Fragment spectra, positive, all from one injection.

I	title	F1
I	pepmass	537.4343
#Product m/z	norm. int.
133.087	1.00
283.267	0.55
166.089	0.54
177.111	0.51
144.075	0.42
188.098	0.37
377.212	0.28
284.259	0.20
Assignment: Ion formula probably C29H61O8+. A better scan would help confirm this. Much of the strong signal is not assigned to this ion. Observed at 9.9 min.

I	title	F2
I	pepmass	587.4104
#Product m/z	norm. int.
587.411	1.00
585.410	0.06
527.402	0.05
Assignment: The ion is C30H60NaO9+. Another ion of the same compound would help confirm this. Observed at 10.1 min.

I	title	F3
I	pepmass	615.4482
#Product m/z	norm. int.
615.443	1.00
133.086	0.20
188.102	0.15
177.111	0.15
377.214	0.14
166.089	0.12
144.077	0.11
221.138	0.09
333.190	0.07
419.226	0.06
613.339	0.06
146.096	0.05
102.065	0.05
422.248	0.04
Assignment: C32H64NaO9+; most likely C32H64O9 as [M+Na]+. No structure assigned. Another ion of the same compound would help confirm this. Observed at 10.7 min.
Peaks: 615.443 C32H64NaO9+ precursor; 419.226 C18H36NaO9+ (loss of C14H28)

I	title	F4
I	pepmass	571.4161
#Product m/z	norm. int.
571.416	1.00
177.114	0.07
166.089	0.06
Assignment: The ion is C30H60NaO8+. Another ion of the same compound would help confirm this. Observed at 10.7 min.

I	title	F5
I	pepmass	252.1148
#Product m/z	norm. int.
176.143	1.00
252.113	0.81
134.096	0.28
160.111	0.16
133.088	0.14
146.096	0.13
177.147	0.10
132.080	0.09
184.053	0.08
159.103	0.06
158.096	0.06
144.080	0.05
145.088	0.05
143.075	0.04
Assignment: Candidate ion formulas, none certain: C14H19ClNO+ (score 0.35, explains 91%). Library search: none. Observed at 14.2 min.

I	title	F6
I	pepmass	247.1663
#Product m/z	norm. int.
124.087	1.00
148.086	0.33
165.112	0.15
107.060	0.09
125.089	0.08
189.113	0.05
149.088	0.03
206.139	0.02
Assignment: Ion formula probably C12H19N6+. Observed at 14.2 min.
Peaks: 189.113 C10H13N4+ (loss of C2H6N2); 165.112 C8H13N4+ (loss of C4H6N2); 148.086 C8H10N3+ (loss of C4H9N3); 124.087 C6H10N3+ (loss of C6H9N3); 107.060 C6H7N2+ (loss of C6H12N4)

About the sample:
Study organism: Homo sapiens
Instrument: maXis
This injection: health: no asthma; material: child mattress dust
Title: Mattress Dust
Keywords: asthma
